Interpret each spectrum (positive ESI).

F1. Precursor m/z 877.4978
53.976	2
76.045	3
81.070	2	C6H9+
89.060	20	C4H9O2+
91.925	3
133.086	4
169.101	3	C13H13+
173.132	3	C13H17+
193.121	3	C12H17O2+
495.604	3
877.497	100	C38H78NaO20+ precursor
Assignment: Tentatively OCCOCCOCCOCCOCCOCCOCCOCCOCCOCCOCCOCCOCCOCCOCCOCCOCCOCCOCCO (C38H78O20, [M+Na]+). Another ion of the same compound would help confirm this. (p = 0.68). RT = 206 s

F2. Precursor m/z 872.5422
73.065	3
87.044	25	C4H7O2+
89.060	100	C4H9O2+ (piece *CCOCCO)
131.070	6	C6H11O3+
133.086	52
175.096	3
177.112	11	C8H17O4+ (piece *CCOCCOCCOCCO)
Assignment: Likely OCCOCCOCCOCCOCCOCCOCCOCCOCCOCCOCCOCCOCCOCCOCCOCCOCCOCCOCCO (C38H78O20, [M+NH4]+). Class: Organooxygen compounds. (p = 0.73). RT = 206 s.
Ranked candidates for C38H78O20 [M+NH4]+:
- 0.73 OCCOCCOCCOCCOCCOCCOCCOCCOCCOCCOCCOCCOCCOCCOCCOCCOCCOCCOCCO
- 0.27 other

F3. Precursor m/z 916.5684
73.065	3
87.044	31	C4H7O2+
89.060	100	C4H9O2+ (piece *CCOCCO)
103.039	4
131.070	8	C6H11O3+
133.086	53
175.096	4
177.112	13	C8H17O4+ (piece *CCOCCOCCOCCO)
447.346	3
Assignment: Likely OCCOCCOCCOCCOCCOCCOCCOCCOCCOCCOCCOCCOCCOCCOCCOCCOCCOCCOCCOCCO (C40H82O21, [M+NH4]+). (p = 0.77). RT = 210 s.
Ranked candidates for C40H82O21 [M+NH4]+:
- 0.77 OCCOCCOCCOCCOCCOCCOCCOCCOCCOCCOCCOCCOCCOCCOCCOCCOCCOCCOCCOCCO
- 0.23 other

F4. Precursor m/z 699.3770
70.065	2
71.049	1
72.081	2
73.028	2
73.065	2	C4H9O+
79.054	2	C6H7+
81.034	1
83.049	2	C5H7O+
86.096	3
87.044	10	C4H7O2+
89.060	43	C4H9O2+
95.049	2	C6H7O+
103.039	2
111.044	1
113.060	1
123.080	1
131.071	1
133.086	20
135.021	2
174.185	1
177.112	2	C8H17O4+
180.102	2
188.103	2
255.052	2
315.111	6
434.467	1
495.220	1
699.377	100	C30H60NaO16+ precursor
Assignment: C30H60NaO16+; most likely C30H60O16 as [M+Na]+. No structure assigned. Another ion of the same compound would help confirm this. (p = 0.72). RT = 210 s

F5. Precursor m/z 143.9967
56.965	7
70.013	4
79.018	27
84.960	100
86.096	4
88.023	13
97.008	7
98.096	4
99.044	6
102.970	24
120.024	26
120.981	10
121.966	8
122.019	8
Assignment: Reads as inorganic or metal-containing ion. This scan alone may not settle the call. (p = 0.78). RT = 212 s

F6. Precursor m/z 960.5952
87.044	33	C4H7O2+
89.060	100	C4H9O2+ (piece *CCOCCO)
103.039	5	C4H7O3+
117.091	3
131.070	8	C6H11O3+
133.086	56
175.097	4
177.112	12	C8H17O4+ (piece *CCOCCOCCOCCO)
447.345	4	C28H47O4+
Assignment: Likely OCCOCCOCCOCCOCCOCCOCCOCCOCCOCCOCCOCCOCCOCCOCCOCCOCCOCCOCCOCCOCCO (C42H86O22, [M+NH4]+). (p = 0.77). RT = 213 s.
Ranked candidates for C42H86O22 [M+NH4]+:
- 0.77 OCCOCCOCCOCCOCCOCCOCCOCCOCCOCCOCCOCCOCCOCCOCCOCCOCCOCCOCCOCCOCCO
- 0.23 other

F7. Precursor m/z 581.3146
70.065	1
73.029	5	C3H5O2+
86.096	3
87.044	24	C4H7O2+
89.060	45	C4H9O2+
95.049	3	C6H7O+
99.044	3	C5H7O2+
113.059	3	C6H9O2+
131.070	4	C6H11O3+
133.086	20
163.028	6
177.112	4	C8H17O4+
189.042	3
193.065	3	C14H9O+
207.054	6
217.105	8	C8H18NaO5+
233.070	6
251.078	3
261.131	13	C10H22NaO6+
277.094	4
305.158	6	C12H26NaO7+
349.183	3	C14H30NaO8+
393.210	1
425.199	8	C16H34NaO11+
437.232	3
443.210	22	C18H35O12+
447.344	3
461.221	13	C18H37O13+
479.232	3
502.247	3
523.163	2
524.265	20
524.766	7
541.177	11
559.188	12
581.311	100	C25H50NaO13+ precursor
Assignment: C25H50NaO13+; most likely C25H50O13 as [M+Na]+. No structure assigned. Another ion of the same compound would help confirm this. (p = 0.89). RT = 214 s

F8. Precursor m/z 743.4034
56.971	4
58.045	3
70.988	4
71.049	4	C4H7O+
73.029	7	C3H5O2+
78.910	5
79.054	19	C6H7+
81.033	19	C5H5O+
81.070	9	C6H9+
82.900	4
83.049	7	C5H7O+
87.044	22	C4H7O2+
89.060	100	C4H9O2+
95.049	9	C6H7O+
95.085	6	C7H11+
99.044	5	C5H7O2+
105.070	5	C8H9+
107.049	5	C7H7O+
119.085	5	C9H11+
126.939	4
133.086	55
148.076	4
149.096	5	C10H13O+
157.101	5	C12H13+
177.112	6	C8H17O4+
252.137	5
255.051	5	C11H11O7+
302.102	7
353.097	5
629.196	5
743.403	93	C32H64NaO17+ precursor
Assignment: C32H64NaO17+; most likely C32H64O17 as [M+Na]+. No structure assigned. Another ion of the same compound would help confirm this. (p = 0.78). RT = 214 s

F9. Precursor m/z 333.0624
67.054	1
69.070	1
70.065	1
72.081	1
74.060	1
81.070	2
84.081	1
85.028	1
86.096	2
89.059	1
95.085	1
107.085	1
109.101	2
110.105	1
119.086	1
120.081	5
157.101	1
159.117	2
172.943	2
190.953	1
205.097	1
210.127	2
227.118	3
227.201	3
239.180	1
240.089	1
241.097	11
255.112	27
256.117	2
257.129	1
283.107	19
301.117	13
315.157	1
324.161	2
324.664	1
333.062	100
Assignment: The ion is C12H14N4NaO4S+. Another ion of the same compound would help confirm this. RT = 216 s

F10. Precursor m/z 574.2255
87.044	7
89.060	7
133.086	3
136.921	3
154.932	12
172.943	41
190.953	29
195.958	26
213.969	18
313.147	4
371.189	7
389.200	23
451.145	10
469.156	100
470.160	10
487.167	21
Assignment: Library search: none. Formula: undetermined. Fragments with one fitting formula: 89.060 C4H9O2+, 87.044 C4H7O2+. RT = 221 s

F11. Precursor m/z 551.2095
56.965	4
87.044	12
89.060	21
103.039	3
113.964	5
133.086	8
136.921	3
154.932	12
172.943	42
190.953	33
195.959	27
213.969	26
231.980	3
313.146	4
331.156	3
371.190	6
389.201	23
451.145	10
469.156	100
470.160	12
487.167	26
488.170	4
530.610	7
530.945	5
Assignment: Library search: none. Formula: undetermined. Fragments with one fitting formula: 89.060 C4H9O2+, 87.044 C4H7O2+. Often a marker: 89.060 (polyethylene glycol unit); isomers are possible. RT = 221 s

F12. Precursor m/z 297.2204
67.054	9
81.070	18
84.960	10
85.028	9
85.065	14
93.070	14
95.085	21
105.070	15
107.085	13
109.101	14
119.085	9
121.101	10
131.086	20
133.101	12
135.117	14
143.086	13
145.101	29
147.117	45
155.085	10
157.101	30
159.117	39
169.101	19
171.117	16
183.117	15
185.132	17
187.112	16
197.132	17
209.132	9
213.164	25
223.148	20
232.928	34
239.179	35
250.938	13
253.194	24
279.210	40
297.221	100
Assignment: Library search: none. Formula: undetermined. Precursor loses H2O to 279.210. Fragments with one fitting formula: 171.117 C13H15+, 169.101 C13H13+, 159.117 C12H15+, 157.101 C12H13+, 155.085 C12H11+, 147.117 C11H15+, 145.101 C11H13+, 143.086 C11H11+, 135.117 C10H15+, 131.086 C10H11+, 121.101 C9H13+, 119.085 C9H11+, 109.101 C8H13+, 107.085 C8H11+, 105.070 C8H9+, 95.085 C7H11+, 93.070 C7H9+, 85.065 C5H9O+, 85.028 C4H5O2+, 81.070 C6H9+, 67.054 C5H7+. RT = 222 s

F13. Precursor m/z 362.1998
67.055	32	C5H7+
70.065	14	C4H8N+
71.049	34	C4H7O+
79.054	23	C6H7+
81.070	54	C6H9+
84.081	26	C5H10N+
86.096	23	C5H12N+
88.039	44	C3H6NO2+
89.060	28
91.054	14	C7H7+
93.070	42	C7H9+
95.085	59	C7H11+
99.044	100	C5H7O2+
105.070	17	C8H9+
107.086	36	C8H11+
109.101	51	C8H13+
117.054	33	C5H9O3+
119.085	24	C9H11+
121.065	18	C8H9O+
121.101	55	C9H13+
122.027	50	C3H8NO2S+
123.080	15	C8H11O+
123.117	17	C9H15+
131.085	19	C10H11+
135.080	20	C9H11O+
137.096	17	C9H13O+
145.101	19	C11H13+
149.096	29	C10H13O+
163.148	39	C12H19+
167.107	15	C10H15O2+
187.148	47	C14H19+
205.159	44	C14H21O+
223.169	80	C14H23O2+
257.156	14	C14H25O2S+
344.189	36	C17H30NO4S+ (H2O lost)
362.196	19	C17H32NO5S+ precursor
Assignment: C17H32NO5S+; most likely C17H31NO5S as [M+H]+. No structure assigned. (p = 0.74). RT = 226 s

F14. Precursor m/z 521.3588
70.065	59	C4H8N+
73.029	7	C3H5O2+
80.055	3
81.034	5	C5H5O+
81.070	4
84.081	39	C5H10N+
85.084	10
86.096	4	C5H12N+
87.044	6	C4H7O2+
89.060	29
107.086	4	C8H11+
115.087	100	C5H11N2O+
116.071	25	C5H10NO2+
133.086	14
133.097	12
164.107	9	C10H14NO+
165.111	5
176.107	4
177.112	6
209.132	5	C16H17+
225.126	3
227.143	5	C16H19O+
235.148	3
253.159	3
317.226	8
335.237	14
353.248	6
436.252	13
437.254	5
466.262	6
467.329	4
485.337	9	C29H45N2O4+ (2 H2O lost)
503.348	15	C29H47N2O5+ (H2O lost)
521.359	69	C29H49N2O6+ precursor
Assignment: Ion formula probably C29H49N2O6+. (p = 0.79). RT = 230 s

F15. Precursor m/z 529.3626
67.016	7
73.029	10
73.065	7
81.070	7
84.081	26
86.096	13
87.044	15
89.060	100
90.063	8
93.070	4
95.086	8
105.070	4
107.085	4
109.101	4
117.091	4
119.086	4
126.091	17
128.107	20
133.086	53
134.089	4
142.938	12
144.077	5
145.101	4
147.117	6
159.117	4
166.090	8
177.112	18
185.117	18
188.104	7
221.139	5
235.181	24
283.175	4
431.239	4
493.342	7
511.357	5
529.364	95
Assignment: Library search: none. Formula: undetermined. Fragments with one fitting formula: 147.117 C11H15+, 128.107 C7H14NO+, 126.091 C7H12NO+, 95.086 C7H11+, 89.060 C4H9O2+, 87.044 C4H7O2+, 86.096 C5H12N+, 84.081 C5H10N+, 81.070 C6H9+, 73.065 C4H9O+, 73.029 C3H5O2+. Often a marker: 89.060 (polyethylene glycol unit), 84.081 (lysine or pipecolate immonium); isomers are possible. RT = 232 s

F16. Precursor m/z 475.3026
58.042	6
67.016	4
72.081	5	C4H10N+
73.029	25	C3H5O2+
73.065	8	C4H9O+
80.055	11
82.018	8
87.044	13	C4H7O2+
89.060	93	C4H9O2+
102.067	10
117.091	3
124.081	8
131.059	7	C8H7N2+
131.070	3
133.086	50
134.089	4
137.063	16
139.051	7
144.077	4
146.094	4
152.059	11
166.090	6
174.072	11
175.085	3
177.112	17	C8H17O4+
188.103	6
196.085	13
210.117	3
218.099	4
221.139	4
233.070	3
240.112	4
249.116	4
283.174	4	C12H27O7+
447.347	4
475.303	100	C23H43N2O8+ precursor
Assignment: Ion formula probably C23H43N2O8+. This scan alone may not settle the call. (p = 0.73). RT = 246 s

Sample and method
Sample origin: Homo sapiens
Instrument: Q Exactive
Study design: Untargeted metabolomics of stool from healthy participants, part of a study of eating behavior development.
Material: stool
Clinical group: healthy
Method: C18 RP-UHPLC, Q Exactive, positive mode
Extract: ethanol-water (9:1)
Project: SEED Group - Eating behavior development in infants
Keywords: Metabolomics
